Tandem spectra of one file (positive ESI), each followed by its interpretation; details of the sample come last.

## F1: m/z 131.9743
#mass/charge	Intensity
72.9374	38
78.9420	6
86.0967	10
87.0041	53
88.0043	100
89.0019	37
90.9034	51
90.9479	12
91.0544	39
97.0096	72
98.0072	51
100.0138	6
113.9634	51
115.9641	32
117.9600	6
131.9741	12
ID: Reads as iron adduct ion (FeC2H6NO2+). A better scan would help confirm this. Observed at 6.6 min.

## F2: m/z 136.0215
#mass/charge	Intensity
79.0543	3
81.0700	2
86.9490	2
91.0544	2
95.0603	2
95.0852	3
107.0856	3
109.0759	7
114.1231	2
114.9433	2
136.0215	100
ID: Reads as inorganic or metal-containing ion. A better scan would help confirm this. Observed at 6.8 min.

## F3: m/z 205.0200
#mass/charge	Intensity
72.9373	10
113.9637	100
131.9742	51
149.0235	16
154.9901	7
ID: Reads as inorganic or metal-containing ion. Observed at 6.8 min.

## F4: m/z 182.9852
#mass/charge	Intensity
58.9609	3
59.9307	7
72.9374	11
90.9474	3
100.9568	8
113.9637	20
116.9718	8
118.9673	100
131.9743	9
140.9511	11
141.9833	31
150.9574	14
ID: Reads as inorganic or metal-containing ion. Observed at 6.7 min.

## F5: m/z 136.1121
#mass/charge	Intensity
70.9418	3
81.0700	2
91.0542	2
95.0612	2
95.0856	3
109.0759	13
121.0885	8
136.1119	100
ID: Precursor loses C2H7N to 91.0542. Main product ions: 95.0856 C7H11+, 91.0542 C7H7+, 81.0700 C6H9+. The ion is C9H14N+. Observed at 6.7 min.

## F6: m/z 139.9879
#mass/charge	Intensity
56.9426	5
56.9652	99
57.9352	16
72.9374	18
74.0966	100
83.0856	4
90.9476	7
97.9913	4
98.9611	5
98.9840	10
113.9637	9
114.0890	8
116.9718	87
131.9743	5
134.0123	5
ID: Reads as inorganic or metal-containing ion. Observed at 6.7 min.

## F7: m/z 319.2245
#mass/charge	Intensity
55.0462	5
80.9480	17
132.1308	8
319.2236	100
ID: The ion is C18H32NaO3+. This ion alone may not settle the call. Observed at 6.7 min.

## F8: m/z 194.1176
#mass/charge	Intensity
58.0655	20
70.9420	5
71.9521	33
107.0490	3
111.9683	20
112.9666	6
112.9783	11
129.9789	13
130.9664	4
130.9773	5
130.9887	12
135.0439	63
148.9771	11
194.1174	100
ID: Precursor loses C3H9N to 135.0439. Fragments: 135.0439 C8H7O2+, 107.0490 C7H7O+, 58.0655 C3H8N+. [M]+ of C11H16NO2; best candidate, uncertain: (4-carboxyphenyl)methyl-trimethylazanium, C[N+](C)(C)Cc1ccc(C(=O)O)cc1. Observed at 6.7 min.

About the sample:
Organism or sample type: Homo sapiens
Mass spectrometer: Q Exactive
Run details: clinical group: sleep deprivation; sampling clock time: 17:20; time: Visit1; extract: methanol-water (4:1); material: blood plasma; method: C18 positive mode Q Exactive
Study: ONR Primary - Human-Plasma
Keywords: GNPS, metabolomics, sleep, humans
MassIVE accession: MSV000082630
